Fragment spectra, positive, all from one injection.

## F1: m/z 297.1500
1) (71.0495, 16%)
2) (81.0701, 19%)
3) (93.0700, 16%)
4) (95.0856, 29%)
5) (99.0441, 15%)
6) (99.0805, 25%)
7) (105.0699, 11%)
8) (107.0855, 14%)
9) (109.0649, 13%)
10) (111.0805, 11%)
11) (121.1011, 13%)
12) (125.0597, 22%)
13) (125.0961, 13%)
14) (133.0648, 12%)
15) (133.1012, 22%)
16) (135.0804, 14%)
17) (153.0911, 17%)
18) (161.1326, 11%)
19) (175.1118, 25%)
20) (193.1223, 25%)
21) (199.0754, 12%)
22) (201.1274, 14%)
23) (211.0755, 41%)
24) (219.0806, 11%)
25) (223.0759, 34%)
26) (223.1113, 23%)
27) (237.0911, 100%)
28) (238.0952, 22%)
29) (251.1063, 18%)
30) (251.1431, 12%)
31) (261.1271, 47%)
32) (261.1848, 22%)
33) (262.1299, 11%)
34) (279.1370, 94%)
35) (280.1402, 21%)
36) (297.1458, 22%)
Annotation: C19H21O3+; most likely C19H20O3 as [M+H]+. No structure assigned. Retention time: 144 s.
Assigned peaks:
- 297.1458: C19H21O3+ precursor
- 279.1370: C19H19O2+ (H2O lost)
- 261.1271: C19H17O+ (2 H2O lost)
- 251.1431: C18H19O+ (CH2O2 lost)
- 251.1063: C17H15O2+ (C2H6O lost)
- 237.0911: C16H13O2+ (C3H8O lost)
- 223.1113: C16H15O+ (C3H6O2 lost)
- 223.0759: C15H11O2+ (C4H10O lost)
- 219.0806: C16H11O+ (C3H10O2 lost)
- 211.0755: C14H11O2+ (C5H10O lost)
- 201.1274: C14H17O+ (C5H4O2 lost)
- 199.0754: C13H11O2+ (C6H10O lost)
- 193.1223: C12H17O2+ (C7H4O lost)
- 175.1118: C12H15O+ (C7H6O2 lost)
- 161.1326: C12H17+ (C7H4O3 lost)
- 153.0911: C9H13O2+ (C10H8O lost)
- 135.0804: C9H11O+ (C10H10O2 lost)
- 133.1012: C10H13+ (C9H8O3 lost)
- 133.0648: C9H9O+ (C10H12O2 lost)
- 125.0961: C8H13O+ (C11H8O2 lost)
- 125.0597: C7H9O2+ (C12H12O lost)
- 121.1011: C9H13+ (C10H8O3 lost)
- 111.0805: C7H11O+ (C12H10O2 lost)
- 109.0649: C7H9O+ (C12H12O2 lost)
- 107.0855: C8H11+ (C11H10O3 lost)
- 105.0699: C8H9+ (C11H12O3 lost)
- 99.0805: C6H11O+ (C13H10O2 lost)
- 99.0441: C5H7O2+ (C14H14O lost)
- 95.0856: C7H11+
- 93.0700: C7H9+
- 81.0701: C6H9+
- 71.0495: C4H7O+

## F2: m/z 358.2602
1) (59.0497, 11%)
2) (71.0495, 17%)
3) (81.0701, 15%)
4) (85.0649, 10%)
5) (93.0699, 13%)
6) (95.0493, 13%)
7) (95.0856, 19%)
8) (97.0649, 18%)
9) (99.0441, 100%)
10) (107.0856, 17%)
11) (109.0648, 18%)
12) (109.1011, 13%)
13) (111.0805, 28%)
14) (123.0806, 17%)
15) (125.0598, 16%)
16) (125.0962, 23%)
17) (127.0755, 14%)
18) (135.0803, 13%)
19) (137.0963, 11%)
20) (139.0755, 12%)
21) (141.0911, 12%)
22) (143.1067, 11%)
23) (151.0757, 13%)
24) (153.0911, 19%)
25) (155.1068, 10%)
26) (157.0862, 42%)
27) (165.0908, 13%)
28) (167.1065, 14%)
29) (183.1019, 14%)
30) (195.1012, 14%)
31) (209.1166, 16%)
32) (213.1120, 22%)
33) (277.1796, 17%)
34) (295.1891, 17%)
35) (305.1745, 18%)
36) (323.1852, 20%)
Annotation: Ion formula probably C19H36NO5+. Retention time: 152 s.
Assigned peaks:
- 295.1891: C17H27O4+ (C2H9NO lost)
- 277.1796: C17H25O3+ (C2H11NO2 lost)
- 213.1120: C11H17O4+ (C8H19NO lost)
- 195.1012: C11H15O3+ (C8H21NO2 lost)
- 183.1019: C10H15O3+ (C9H21NO2 lost)
- 167.1065: C10H15O2+ (C9H21NO3 lost)
- 165.0908: C10H13O2+ (C9H23NO3 lost)
- 157.0862: C8H13O3+
- 155.1068: C9H15O2+
- 153.0911: C9H13O2+
- 151.0757: C9H11O2+
- 143.1067: C8H15O2+
- 141.0911: C8H13O2+
- 139.0755: C8H11O2+
- 137.0963: C9H13O+
- 135.0803: C9H11O+
- 127.0755: C7H11O2+
- 125.0962: C8H13O+
- 125.0598: C7H9O2+
- 123.0806: C8H11O+
- 111.0805: C7H11O+
- 109.1011: C8H13+
- 109.0648: C7H9O+
- 107.0856: C8H11+
- 99.0441: C5H7O2+
- 97.0649: C6H9O+
- 95.0856: C7H11+
- 95.0493: C6H7O+
- 93.0699: C7H9+
- 85.0649: C5H9O+
- 81.0701: C6H9+
- 71.0495: C4H7O+
- 59.0497: C3H7O+

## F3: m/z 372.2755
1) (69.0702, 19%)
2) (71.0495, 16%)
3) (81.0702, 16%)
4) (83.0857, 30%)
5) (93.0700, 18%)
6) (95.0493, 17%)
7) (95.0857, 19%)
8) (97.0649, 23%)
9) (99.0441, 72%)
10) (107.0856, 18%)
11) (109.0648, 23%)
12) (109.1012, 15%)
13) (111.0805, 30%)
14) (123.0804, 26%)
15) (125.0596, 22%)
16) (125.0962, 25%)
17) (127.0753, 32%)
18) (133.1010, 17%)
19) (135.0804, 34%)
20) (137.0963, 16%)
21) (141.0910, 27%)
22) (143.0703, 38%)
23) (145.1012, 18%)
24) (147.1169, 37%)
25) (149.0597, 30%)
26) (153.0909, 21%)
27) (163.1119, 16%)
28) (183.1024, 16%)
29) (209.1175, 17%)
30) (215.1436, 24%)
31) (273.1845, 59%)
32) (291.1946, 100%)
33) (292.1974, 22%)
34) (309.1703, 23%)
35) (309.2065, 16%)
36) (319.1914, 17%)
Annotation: C20H38NO5+; most likely C20H34O5 as [M+NH4]+. No structure assigned. A better scan would help confirm this. Retention time: 157 s.
Assigned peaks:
- 309.2065: C18H29O4+ (C2H9NO lost)
- 291.1946: C18H27O3+ (C2H11NO2 lost)
- 273.1845: C18H25O2+ (C2H13NO3 lost)
- 183.1024: C10H15O3+ (C10H23NO2 lost)
- 163.1119: C11H15O+
- 153.0909: C9H13O2+
- 149.0597: C9H9O2+
- 147.1169: C11H15+
- 145.1012: C11H13+
- 143.0703: C7H11O3+
- 141.0910: C8H13O2+
- 137.0963: C9H13O+
- 135.0804: C9H11O+
- 133.1010: C10H13+
- 127.0753: C7H11O2+
- 125.0962: C8H13O+
- 125.0596: C7H9O2+
- 123.0804: C8H11O+
- 111.0805: C7H11O+
- 109.1012: C8H13+
- 109.0648: C7H9O+
- 107.0856: C8H11+
- 99.0441: C5H7O2+
- 97.0649: C6H9O+
- 95.0857: C7H11+
- 95.0493: C6H7O+
- 93.0700: C7H9+
- 83.0857: C6H11+
- 81.0702: C6H9+
- 71.0495: C4H7O+
- 69.0702: C5H9+

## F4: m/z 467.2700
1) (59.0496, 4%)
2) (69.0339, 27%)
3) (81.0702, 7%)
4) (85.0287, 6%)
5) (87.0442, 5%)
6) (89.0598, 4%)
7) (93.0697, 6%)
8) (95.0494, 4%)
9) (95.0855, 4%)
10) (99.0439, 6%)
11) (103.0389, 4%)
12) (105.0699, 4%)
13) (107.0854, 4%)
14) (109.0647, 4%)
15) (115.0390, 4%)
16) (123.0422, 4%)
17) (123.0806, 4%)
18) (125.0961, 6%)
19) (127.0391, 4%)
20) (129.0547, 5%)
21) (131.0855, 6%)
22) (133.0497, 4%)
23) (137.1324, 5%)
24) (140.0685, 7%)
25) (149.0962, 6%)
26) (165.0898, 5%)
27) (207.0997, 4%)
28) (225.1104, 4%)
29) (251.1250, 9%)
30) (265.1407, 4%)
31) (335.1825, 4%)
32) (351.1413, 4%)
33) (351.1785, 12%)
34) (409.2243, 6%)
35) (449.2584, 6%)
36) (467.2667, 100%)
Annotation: Mass differences fit H2O to 449.2584. Low-mass fragments fit 137.1324 C10H17+, 131.0855 C10H11+, 115.0390 C5H7O3+, 107.0854 C8H11+, 105.0699 C8H9+, 103.0389 C4H7O3+, 95.0855 C7H11+, 93.0697 C7H9+, 89.0598 C4H9O2+, 87.0442 C4H7O2+, 85.0287 C4H5O2+, 81.0702 C6H9+, 59.0496 C3H7O+. Tentative formulas, best first: C19H39N4O9+ (95% of fragment height). Retention time: 149 s.

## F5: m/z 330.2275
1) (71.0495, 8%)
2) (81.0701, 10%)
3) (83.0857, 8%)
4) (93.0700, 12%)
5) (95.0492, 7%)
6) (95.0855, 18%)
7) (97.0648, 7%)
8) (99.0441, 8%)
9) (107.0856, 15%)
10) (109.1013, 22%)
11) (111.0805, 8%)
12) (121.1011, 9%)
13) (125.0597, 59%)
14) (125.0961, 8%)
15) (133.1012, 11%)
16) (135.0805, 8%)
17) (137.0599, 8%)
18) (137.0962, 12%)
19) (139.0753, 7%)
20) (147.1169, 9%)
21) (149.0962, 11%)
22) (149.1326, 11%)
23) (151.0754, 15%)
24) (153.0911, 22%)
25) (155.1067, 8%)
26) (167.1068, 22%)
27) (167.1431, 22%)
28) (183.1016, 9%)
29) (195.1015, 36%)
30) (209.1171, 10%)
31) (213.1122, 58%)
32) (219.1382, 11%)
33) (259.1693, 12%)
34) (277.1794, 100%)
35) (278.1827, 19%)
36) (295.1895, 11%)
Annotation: C17H32NO5+; most likely C17H28O5 as [M+NH4]+. No structure assigned. Retention time: 148 s.
Assigned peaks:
- 295.1895: C17H27O4+ (H2O + NH3 lost)
- 277.1794: C17H25O3+ (2 H2O + NH3 lost)
- 259.1693: C17H23O2+ (H9NO3 lost)
- 219.1382: C14H19O2+ (C3H13NO3 lost)
- 213.1122: C11H17O4+ (C6H15NO lost)
- 183.1016: C10H15O3+ (C7H17NO2 lost)
- 167.1431: C11H19O+ (C6H13NO4 lost)
- 167.1068: C10H15O2+ (C7H17NO3 lost)
- 155.1067: C9H15O2+ (C8H17NO3 lost)
- 153.0911: C9H13O2+ (C8H19NO3 lost)
- 151.0754: C9H11O2+ (C8H21NO3 lost)
- 149.1326: C11H17+ (C6H15NO5 lost)
- 149.0962: C10H13O+ (C7H19NO4 lost)
- 147.1169: C11H15+ (C6H17NO5 lost)
- 139.0753: C8H11O2+ (C9H21NO3 lost)
- 137.0962: C9H13O+ (C8H19NO4 lost)
- 137.0599: C8H9O2+ (C9H23NO3 lost)
- 135.0805: C9H11O+ (C8H21NO4 lost)
- 133.1012: C10H13+ (C7H19NO5 lost)
- 125.0961: C8H13O+
- 125.0597: C7H9O2+
- 121.1011: C9H13+
- 111.0805: C7H11O+
- 109.1013: C8H13+
- 107.0856: C8H11+
- 99.0441: C5H7O2+
- 97.0648: C6H9O+
- 95.0855: C7H11+
- 95.0492: C6H7O+
- 93.0700: C7H9+
- 83.0857: C6H11+
- 81.0701: C6H9+
- 71.0495: C4H7O+

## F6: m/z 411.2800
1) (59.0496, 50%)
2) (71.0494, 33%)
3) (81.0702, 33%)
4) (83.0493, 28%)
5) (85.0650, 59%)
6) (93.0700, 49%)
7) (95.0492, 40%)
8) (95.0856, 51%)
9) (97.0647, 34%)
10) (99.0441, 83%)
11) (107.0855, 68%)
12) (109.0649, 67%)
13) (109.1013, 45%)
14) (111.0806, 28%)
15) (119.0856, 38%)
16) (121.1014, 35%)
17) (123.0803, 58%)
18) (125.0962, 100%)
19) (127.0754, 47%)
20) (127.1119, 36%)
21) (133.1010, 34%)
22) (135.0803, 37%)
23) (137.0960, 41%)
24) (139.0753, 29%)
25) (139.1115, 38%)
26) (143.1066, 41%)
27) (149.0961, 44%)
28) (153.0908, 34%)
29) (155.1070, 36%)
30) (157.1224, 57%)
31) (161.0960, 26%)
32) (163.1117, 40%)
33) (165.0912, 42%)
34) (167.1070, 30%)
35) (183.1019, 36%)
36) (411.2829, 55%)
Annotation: Low-mass fragments fit 133.1010 C10H13+, 121.1014 C9H13+, 119.0856 C9H11+, 109.1013 C8H13+, 107.0855 C8H11+, 95.0856 C7H11+, 93.0700 C7H9+, 81.0702 C6H9+, 59.0496 C3H7O+. Retention time: 162 s.

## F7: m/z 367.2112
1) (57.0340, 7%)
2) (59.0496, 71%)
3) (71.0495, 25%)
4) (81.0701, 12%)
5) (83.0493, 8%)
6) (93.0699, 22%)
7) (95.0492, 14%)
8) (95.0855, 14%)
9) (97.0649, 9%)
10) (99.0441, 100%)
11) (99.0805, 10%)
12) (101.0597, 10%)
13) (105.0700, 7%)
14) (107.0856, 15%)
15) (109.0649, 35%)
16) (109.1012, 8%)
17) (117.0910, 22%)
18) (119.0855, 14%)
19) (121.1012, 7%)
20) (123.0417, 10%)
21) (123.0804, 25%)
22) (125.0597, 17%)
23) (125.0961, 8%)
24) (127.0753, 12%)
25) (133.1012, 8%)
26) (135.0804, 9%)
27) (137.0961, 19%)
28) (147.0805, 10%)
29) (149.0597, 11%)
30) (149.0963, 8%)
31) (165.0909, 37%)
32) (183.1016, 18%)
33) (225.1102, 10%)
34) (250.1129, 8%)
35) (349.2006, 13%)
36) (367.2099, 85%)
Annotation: Composition C20H31O6+; not identified further. A better scan would help confirm this. Retention time: 159 s.
Assigned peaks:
- 367.2099: C20H31O6+ precursor
- 349.2006: C20H29O5+ (H2O lost)
- 183.1016: C10H15O3+ (C10H16O3 lost)
- 165.0909: C10H13O2+
- 149.0963: C10H13O+
- 149.0597: C9H9O2+
- 147.0805: C10H11O+
- 137.0961: C9H13O+
- 135.0804: C9H11O+
- 133.1012: C10H13+
- 127.0753: C7H11O2+
- 125.0961: C8H13O+
- 125.0597: C7H9O2+
- 123.0804: C8H11O+
- 121.1012: C9H13+
- 119.0855: C9H11+
- 117.0910: C6H13O2+
- 109.1012: C8H13+
- 109.0649: C7H9O+
- 107.0856: C8H11+
- 105.0700: C8H9+
- 101.0597: C5H9O2+
- 99.0805: C6H11O+
- 99.0441: C5H7O2+
- 97.0649: C6H9O+
- 95.0855: C7H11+
- 95.0492: C6H7O+
- 93.0699: C7H9+
- 83.0493: C5H7O+
- 81.0701: C6H9+
- 71.0495: C4H7O+
- 59.0496: C3H7O+
- 57.0340: C3H5O+

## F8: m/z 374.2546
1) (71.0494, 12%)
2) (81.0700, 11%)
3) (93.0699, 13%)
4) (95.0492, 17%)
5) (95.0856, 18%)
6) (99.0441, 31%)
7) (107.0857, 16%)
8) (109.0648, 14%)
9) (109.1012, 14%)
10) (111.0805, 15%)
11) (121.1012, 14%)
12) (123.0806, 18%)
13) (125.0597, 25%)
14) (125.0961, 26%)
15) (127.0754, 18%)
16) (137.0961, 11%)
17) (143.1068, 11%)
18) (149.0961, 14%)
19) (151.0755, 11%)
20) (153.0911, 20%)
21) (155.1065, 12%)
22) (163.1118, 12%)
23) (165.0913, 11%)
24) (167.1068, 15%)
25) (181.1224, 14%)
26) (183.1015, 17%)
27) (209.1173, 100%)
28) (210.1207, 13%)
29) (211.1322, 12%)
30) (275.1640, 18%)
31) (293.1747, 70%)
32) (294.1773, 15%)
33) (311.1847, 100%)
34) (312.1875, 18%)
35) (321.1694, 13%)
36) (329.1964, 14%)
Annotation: C19H36NO6+; most likely C19H32O6 as [M+NH4]+. No structure assigned. Retention time: 143 s.
Assigned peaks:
- 329.1964: C17H29O6+ (C2H7N lost)
- 311.1847: C17H27O5+ (C2H9NO lost)
- 293.1747: C17H25O4+ (C2H11NO2 lost)
- 275.1640: C17H23O3+ (C2H13NO3 lost)
- 211.1322: C12H19O3+ (C7H17NO3 lost)
- 183.1015: C10H15O3+ (C9H21NO3 lost)
- 181.1224: C11H17O2+ (C8H19NO4 lost)
- 167.1068: C10H15O2+
- 165.0913: C10H13O2+
- 163.1118: C11H15O+
- 155.1065: C9H15O2+
- 153.0911: C9H13O2+
- 151.0755: C9H11O2+
- 149.0961: C10H13O+
- 143.1068: C8H15O2+
- 137.0961: C9H13O+
- 127.0754: C7H11O2+
- 125.0961: C8H13O+
- 125.0597: C7H9O2+
- 123.0806: C8H11O+
- 121.1012: C9H13+
- 111.0805: C7H11O+
- 109.1012: C8H13+
- 109.0648: C7H9O+
- 107.0857: C8H11+
- 99.0441: C5H7O2+
- 95.0856: C7H11+
- 95.0492: C6H7O+
- 93.0699: C7H9+
- 81.0700: C6H9+
- 71.0494: C4H7O+

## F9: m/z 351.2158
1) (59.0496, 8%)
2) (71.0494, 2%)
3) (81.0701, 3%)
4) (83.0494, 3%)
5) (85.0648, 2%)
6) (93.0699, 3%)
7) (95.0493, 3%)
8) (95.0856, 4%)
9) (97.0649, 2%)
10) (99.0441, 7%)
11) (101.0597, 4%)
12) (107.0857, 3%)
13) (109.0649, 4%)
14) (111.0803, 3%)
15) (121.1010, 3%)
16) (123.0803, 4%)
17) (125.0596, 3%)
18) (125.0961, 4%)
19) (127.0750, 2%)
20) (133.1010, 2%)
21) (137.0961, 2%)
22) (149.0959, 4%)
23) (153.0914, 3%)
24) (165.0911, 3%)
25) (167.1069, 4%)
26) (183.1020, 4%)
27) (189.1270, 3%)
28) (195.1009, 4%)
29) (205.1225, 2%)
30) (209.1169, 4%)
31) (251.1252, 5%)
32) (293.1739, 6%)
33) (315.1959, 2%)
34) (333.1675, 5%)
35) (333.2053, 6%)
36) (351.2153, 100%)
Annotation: Composition C20H31O5+; not identified further. A better scan would help confirm this. Retention time: 138 s.
Assigned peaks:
- 351.2153: C20H31O5+ precursor
- 333.2053: C20H29O4+ (H2O lost)
- 315.1959: C20H27O3+ (2 H2O lost)
- 293.1739: C17H25O4+ (C3H6O lost)
- 209.1169: C12H17O3+ (C8H14O2 lost)
- 205.1225: C13H17O2+ (C7H14O3 lost)
- 195.1009: C11H15O3+ (C9H16O2 lost)
- 189.1270: C13H17O+ (C7H14O4 lost)
- 183.1020: C10H15O3+ (C10H16O2 lost)
- 167.1069: C10H15O2+ (C10H16O3 lost)
- 165.0911: C10H13O2+ (C10H18O3 lost)
- 153.0914: C9H13O2+ (C11H18O3 lost)
- 149.0959: C10H13O+
- 137.0961: C9H13O+
- 133.1010: C10H13+
- 127.0750: C7H11O2+
- 125.0961: C8H13O+
- 125.0596: C7H9O2+
- 123.0803: C8H11O+
- 121.1010: C9H13+
- 111.0803: C7H11O+
- 109.0649: C7H9O+
- 107.0857: C8H11+
- 101.0597: C5H9O2+
- 99.0441: C5H7O2+
- 97.0649: C6H9O+
- 95.0856: C7H11+
- 95.0493: C6H7O+
- 93.0699: C7H9+
- 85.0648: C5H9O+
- 83.0494: C5H7O+
- 81.0701: C6H9+
- 71.0494: C4H7O+
- 59.0496: C3H7O+

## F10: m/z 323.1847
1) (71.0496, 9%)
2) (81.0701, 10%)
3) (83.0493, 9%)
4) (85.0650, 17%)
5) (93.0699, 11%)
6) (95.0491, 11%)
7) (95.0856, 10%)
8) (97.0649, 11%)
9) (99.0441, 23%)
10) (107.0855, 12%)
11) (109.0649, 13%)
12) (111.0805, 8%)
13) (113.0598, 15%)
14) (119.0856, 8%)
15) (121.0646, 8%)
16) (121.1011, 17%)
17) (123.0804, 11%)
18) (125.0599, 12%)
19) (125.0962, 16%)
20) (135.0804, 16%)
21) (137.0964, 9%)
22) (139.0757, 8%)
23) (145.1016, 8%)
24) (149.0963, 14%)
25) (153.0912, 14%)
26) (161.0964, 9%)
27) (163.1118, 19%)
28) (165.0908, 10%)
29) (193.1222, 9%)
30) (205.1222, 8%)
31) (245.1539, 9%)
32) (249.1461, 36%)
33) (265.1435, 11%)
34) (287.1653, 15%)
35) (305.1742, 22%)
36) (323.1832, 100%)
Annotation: Composition C18H27O5+; not identified further. A better scan would help confirm this. Retention time: 158 s.
Assigned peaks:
- 323.1832: C18H27O5+ precursor
- 305.1742: C18H25O4+ (H2O lost)
- 287.1653: C18H23O3+ (2 H2O lost)
- 265.1435: C15H21O4+ (C3H6O lost)
- 245.1539: C16H21O2+ (C2H6O3 lost)
- 205.1222: C13H17O2+ (C5H10O3 lost)
- 193.1222: C12H17O2+ (C6H10O3 lost)
- 165.0908: C10H13O2+ (C8H14O3 lost)
- 163.1118: C11H15O+ (C7H12O4 lost)
- 161.0964: C11H13O+ (C7H14O4 lost)
- 153.0912: C9H13O2+ (C9H14O3 lost)
- 149.0963: C10H13O+ (C8H14O4 lost)
- 145.1016: C11H13+ (C7H14O5 lost)
- 139.0757: C8H11O2+ (C10H16O3 lost)
- 137.0964: C9H13O+ (C9H14O4 lost)
- 135.0804: C9H11O+ (C9H16O4 lost)
- 125.0962: C8H13O+ (C10H14O4 lost)
- 125.0599: C7H9O2+ (C11H18O3 lost)
- 123.0804: C8H11O+
- 121.1011: C9H13+
- 121.0646: C8H9O+
- 119.0856: C9H11+
- 113.0598: C6H9O2+
- 111.0805: C7H11O+
- 109.0649: C7H9O+
- 107.0855: C8H11+
- 99.0441: C5H7O2+
- 97.0649: C6H9O+
- 95.0856: C7H11+
- 95.0491: C6H7O+
- 93.0699: C7H9+
- 85.0650: C5H9O+
- 83.0493: C5H7O+
- 81.0701: C6H9+
- 71.0496: C4H7O+

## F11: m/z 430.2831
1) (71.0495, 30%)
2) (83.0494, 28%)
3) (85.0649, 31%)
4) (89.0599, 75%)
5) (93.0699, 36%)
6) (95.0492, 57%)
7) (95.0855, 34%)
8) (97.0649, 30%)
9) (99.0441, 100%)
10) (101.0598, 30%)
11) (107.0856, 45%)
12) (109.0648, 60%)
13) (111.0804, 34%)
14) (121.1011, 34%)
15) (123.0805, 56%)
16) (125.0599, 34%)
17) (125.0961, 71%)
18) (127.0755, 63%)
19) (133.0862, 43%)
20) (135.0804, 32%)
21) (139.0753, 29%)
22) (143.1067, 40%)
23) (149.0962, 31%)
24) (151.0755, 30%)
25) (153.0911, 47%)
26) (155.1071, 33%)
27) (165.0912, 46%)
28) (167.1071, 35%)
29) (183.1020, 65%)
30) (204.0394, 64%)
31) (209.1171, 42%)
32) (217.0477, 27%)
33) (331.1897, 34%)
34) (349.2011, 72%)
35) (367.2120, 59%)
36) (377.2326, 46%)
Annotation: Ion formula probably C22H40NO7+. A better scan would help confirm this. Retention time: 152 s.
Assigned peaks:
- 377.2326: C22H33O5+ (2 H2O + NH3 lost)
- 367.2120: C20H31O6+ (C2H9NO lost)
- 349.2011: C20H29O5+ (C2H11NO2 lost)
- 331.1897: C20H27O4+ (C2H13NO3 lost)
- 209.1171: C12H17O3+
- 183.1020: C10H15O3+
- 167.1071: C10H15O2+
- 165.0912: C10H13O2+
- 155.1071: C9H15O2+
- 153.0911: C9H13O2+
- 151.0755: C9H11O2+
- 149.0962: C10H13O+
- 143.1067: C8H15O2+
- 139.0753: C8H11O2+
- 135.0804: C9H11O+
- 133.0862: C6H13O3+
- 127.0755: C7H11O2+
- 125.0961: C8H13O+
- 125.0599: C7H9O2+
- 123.0805: C8H11O+
- 121.1011: C9H13+
- 111.0804: C7H11O+
- 109.0648: C7H9O+
- 107.0856: C8H11+
- 101.0598: C5H9O2+
- 99.0441: C5H7O2+
- 97.0649: C6H9O+
- 95.0855: C7H11+
- 95.0492: C6H7O+
- 93.0699: C7H9+
- 89.0599: C4H9O2+
- 85.0649: C5H9O+
- 83.0494: C5H7O+
- 71.0495: C4H7O+

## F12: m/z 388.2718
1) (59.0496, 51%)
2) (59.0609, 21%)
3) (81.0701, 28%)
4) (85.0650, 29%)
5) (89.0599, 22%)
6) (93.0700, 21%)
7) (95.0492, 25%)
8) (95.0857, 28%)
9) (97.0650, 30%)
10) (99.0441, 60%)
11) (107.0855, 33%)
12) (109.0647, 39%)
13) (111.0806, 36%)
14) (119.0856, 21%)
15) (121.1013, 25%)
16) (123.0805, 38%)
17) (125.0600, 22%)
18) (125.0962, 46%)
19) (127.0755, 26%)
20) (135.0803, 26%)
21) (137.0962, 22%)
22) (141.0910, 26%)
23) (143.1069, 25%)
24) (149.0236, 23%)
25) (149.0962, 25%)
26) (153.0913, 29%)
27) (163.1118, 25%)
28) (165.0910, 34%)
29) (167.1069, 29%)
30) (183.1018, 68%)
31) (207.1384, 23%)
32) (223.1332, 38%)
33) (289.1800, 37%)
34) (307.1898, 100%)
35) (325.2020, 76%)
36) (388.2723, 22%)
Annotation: Low-mass fragments fit 121.1013 C9H13+, 119.0856 C9H11+, 107.0855 C8H11+, 95.0857 C7H11+, 93.0700 C7H9+, 89.0599 C4H9O2+, 81.0701 C6H9+, 59.0609 C2H7N2+, 59.0496 C3H7O+. Tentative formulas, best first: C20H38NO6+ (95% of fragment height). Retention time: 151 s.

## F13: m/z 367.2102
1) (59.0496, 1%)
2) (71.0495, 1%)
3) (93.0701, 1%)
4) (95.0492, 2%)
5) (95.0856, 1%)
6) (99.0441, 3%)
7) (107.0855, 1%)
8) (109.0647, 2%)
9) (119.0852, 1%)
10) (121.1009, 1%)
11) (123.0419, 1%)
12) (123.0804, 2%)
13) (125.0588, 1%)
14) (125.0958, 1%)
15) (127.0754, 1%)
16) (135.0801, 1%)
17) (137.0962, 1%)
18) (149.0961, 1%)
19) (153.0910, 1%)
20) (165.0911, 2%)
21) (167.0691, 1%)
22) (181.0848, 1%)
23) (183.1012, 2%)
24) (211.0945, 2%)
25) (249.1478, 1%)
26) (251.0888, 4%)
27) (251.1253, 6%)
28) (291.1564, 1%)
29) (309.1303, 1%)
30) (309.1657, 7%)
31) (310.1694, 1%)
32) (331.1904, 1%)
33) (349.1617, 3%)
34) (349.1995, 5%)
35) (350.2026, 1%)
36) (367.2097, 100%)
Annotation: C18H32NaO6+; most likely C18H32O6 as [M+Na]+. No structure assigned. Retention time: 138 s.
Assigned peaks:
- 367.2097: C18H32NaO6+ precursor
- 349.1995: C18H30NaO5+ (H2O lost)
- 309.1657: C15H26NaO5+ (C3H6O lost)
- 309.1303: C14H22NaO6+ (C4H10 lost)
- 291.1564: C15H24NaO4+ (C3H8O2 lost)
- 251.1253: C12H20NaO4+ (C6H12O2 lost)
- 251.0888: C11H16NaO5+ (C7H16O lost)
- 211.0945: C9H16NaO4+ (C9H16O2 lost)
- 183.1012: C10H15O3+ (C8H17NaO3 lost)
- 167.0691: C7H12NaO3+
- 165.0911: C10H13O2+
- 153.0910: C9H13O2+
- 149.0961: C10H13O+
- 137.0962: C9H13O+
- 135.0801: C9H11O+
- 127.0754: C7H11O2+
- 125.0958: C8H13O+
- 125.0588: C7H9O2+
- 123.0804: C8H11O+
- 123.0419: C5H8NaO2+
- 121.1009: C9H13+
- 119.0852: C9H11+
- 109.0647: C7H9O+
- 107.0855: C8H11+
- 99.0441: C5H7O2+
- 95.0856: C7H11+
- 95.0492: C6H7O+
- 93.0701: C7H9+
- 71.0495: C4H7O+
- 59.0496: C3H7O+

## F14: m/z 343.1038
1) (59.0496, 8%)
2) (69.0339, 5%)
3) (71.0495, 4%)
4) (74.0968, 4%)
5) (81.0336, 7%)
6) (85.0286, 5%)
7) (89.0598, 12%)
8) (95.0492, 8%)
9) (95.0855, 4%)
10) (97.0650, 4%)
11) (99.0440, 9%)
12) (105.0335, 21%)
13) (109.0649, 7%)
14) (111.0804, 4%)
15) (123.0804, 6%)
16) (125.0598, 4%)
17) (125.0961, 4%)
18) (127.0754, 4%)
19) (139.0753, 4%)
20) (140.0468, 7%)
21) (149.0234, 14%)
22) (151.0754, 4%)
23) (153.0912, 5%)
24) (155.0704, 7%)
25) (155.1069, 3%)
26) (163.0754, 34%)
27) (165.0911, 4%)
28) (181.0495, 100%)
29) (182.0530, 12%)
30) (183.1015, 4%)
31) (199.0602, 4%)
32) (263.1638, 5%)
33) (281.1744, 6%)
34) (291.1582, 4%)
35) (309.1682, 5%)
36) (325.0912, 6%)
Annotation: [M+H-H2O]+ of C15H20O10; a weak lead is COc1cc(C(=O)OCC2OC(O)C(O)C(O)C2O)cc(OC)c1O or something close to it. Class: Tannins. Retention time: 131 s.
Chance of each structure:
- COc1cc(C(=O)OCC2OC(O)C(O)C(O)C2O)cc(OC)c1O as [M+H-H2O]+: 0.51
- Benzoic acid + 1O, 2MeO, O-Hex, COc1cc(C(=O)OC2OC(CO)C(O)C(O)C2O)cc(OC)c1O as [M+H-H2O]+: 0.09
- COc1cc2cc(OC)c1OC1OC(COC2=O)C(O)C(O)C1O as [M+H]+: 0.03
- something else: 0.37
Assigned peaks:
- 325.0912: C15H17O8+ (H2O lost)
- 181.0495: C9H9O4+ (C6H10O5 lost)
- 165.0911: C10H13O2+ (C5H6O7 lost)
- 163.0754: C10H11O2+ (C5H8O7 lost)
- 155.0704: C8H11O3+ (C7H8O6 lost)
- 153.0912: C9H13O2+ (C6H6O7 lost)
- 151.0754: C9H11O2+ (C6H8O7 lost)
- 149.0234: C8H5O3+ (C7H14O6 lost)
- 127.0754: C7H11O2+
- 125.0598: C7H9O2+
- 123.0804: C8H11O+
- 109.0649: C7H9O+
- 105.0335: C7H5O+
- 99.0440: C5H7O2+
- 97.0650: C6H9O+
- 95.0492: C6H7O+
- 89.0598: C4H9O2+
- 85.0286: C4H5O2+
- 81.0336: C5H5O+
- 69.0339: C4H5O+
- 59.0496: C3H7O+

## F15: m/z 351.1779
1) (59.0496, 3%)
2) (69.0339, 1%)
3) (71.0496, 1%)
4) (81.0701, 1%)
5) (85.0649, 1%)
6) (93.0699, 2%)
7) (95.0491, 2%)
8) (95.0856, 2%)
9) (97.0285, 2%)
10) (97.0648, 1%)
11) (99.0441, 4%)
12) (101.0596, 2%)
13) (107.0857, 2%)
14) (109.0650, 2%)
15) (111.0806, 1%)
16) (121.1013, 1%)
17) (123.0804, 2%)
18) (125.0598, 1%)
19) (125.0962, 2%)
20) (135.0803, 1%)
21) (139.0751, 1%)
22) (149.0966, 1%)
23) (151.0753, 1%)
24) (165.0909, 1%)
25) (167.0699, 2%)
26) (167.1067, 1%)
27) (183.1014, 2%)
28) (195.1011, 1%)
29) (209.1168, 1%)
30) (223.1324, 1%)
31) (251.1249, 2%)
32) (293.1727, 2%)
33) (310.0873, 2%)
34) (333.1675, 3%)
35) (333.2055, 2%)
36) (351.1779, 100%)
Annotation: C17H28NaO6+; most likely C17H28O6 as [M+Na]+. No structure assigned. A better scan would help confirm this. Retention time: 135 s.
Assigned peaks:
- 351.1779: C17H28NaO6+ precursor
- 333.1675: C17H26NaO5+ (H2O lost)
- 293.1727: C15H26NaO4+ (C2H2O2 lost)
- 251.1249: C12H20NaO4+ (C5H8O2 lost)
- 223.1324: C13H19O3+ (C4H9NaO3 lost)
- 209.1168: C12H17O3+ (C5H11NaO3 lost)
- 195.1011: C11H15O3+ (C6H13NaO3 lost)
- 183.1014: C10H15O3+ (C7H13NaO3 lost)
- 167.1067: C10H15O2+ (C7H13NaO4 lost)
- 167.0699: C9H11O3+ (C8H17NaO3 lost)
- 165.0909: C10H13O2+ (C7H15NaO4 lost)
- 151.0753: C9H11O2+
- 149.0966: C10H13O+
- 139.0751: C8H11O2+
- 135.0803: C9H11O+
- 125.0962: C8H13O+
- 125.0598: C7H9O2+
- 123.0804: C8H11O+
- 121.1013: C9H13+
- 111.0806: C7H11O+
- 109.0650: C7H9O+
- 107.0857: C8H11+
- 101.0596: C5H9O2+
- 99.0441: C5H7O2+
- 97.0648: C6H9O+
- 97.0285: C5H5O2+
- 95.0856: C7H11+
- 95.0491: C6H7O+
- 93.0699: C7H9+
- 85.0649: C5H9O+
- 81.0701: C6H9+
- 71.0496: C4H7O+
- 69.0339: C4H5O+
- 59.0496: C3H7O+

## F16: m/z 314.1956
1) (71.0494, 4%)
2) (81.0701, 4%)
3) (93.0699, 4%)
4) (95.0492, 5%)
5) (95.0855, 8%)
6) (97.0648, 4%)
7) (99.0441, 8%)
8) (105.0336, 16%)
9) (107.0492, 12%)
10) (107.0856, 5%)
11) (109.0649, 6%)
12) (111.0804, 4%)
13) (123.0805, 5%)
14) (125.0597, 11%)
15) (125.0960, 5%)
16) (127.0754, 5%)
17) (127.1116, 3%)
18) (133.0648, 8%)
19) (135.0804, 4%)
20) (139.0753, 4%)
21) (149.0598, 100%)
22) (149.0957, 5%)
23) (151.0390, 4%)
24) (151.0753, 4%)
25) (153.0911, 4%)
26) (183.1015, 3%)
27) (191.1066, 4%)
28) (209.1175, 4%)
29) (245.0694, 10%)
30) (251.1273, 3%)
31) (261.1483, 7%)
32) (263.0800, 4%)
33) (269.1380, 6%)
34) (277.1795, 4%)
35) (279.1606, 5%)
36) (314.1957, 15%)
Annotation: Ion formula probably C16H28NO5+. Retention time: 139 s.
Assigned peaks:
- 314.1957: C16H28NO5+ precursor
- 279.1606: C16H23O4+ (H2O + NH3 lost)
- 269.1380: C14H21O5+ (C2H7N lost)
- 261.1483: C16H21O3+ (2 H2O + NH3 lost)
- 151.0753: C9H11O2+ (C7H17NO3 lost)
- 149.0957: C10H13O+ (C6H15NO4 lost)
- 149.0598: C9H9O2+ (C7H19NO3 lost)
- 133.0648: C9H9O+ (C7H19NO4 lost)
- 127.0754: C7H11O2+ (C9H17NO3 lost)
- 125.0960: C8H13O+ (C8H15NO4 lost)
- 125.0597: C7H9O2+ (C9H19NO3 lost)
- 123.0805: C8H11O+ (C8H17NO4 lost)
- 111.0804: C7H11O+
- 109.0649: C7H9O+
- 107.0856: C8H11+
- 107.0492: C7H7O+
- 105.0336: C7H5O+
- 99.0441: C5H7O2+
- 97.0648: C6H9O+
- 95.0855: C7H11+
- 95.0492: C6H7O+
- 71.0494: C4H7O+

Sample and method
Organism: Homo sapiens
Acquired on: Q Exactive
This injection: material: arm skin swab; method: C18 reverse phase, positive ESI, Q Exactive; extract: ethanol-water (9:1); time: day 5
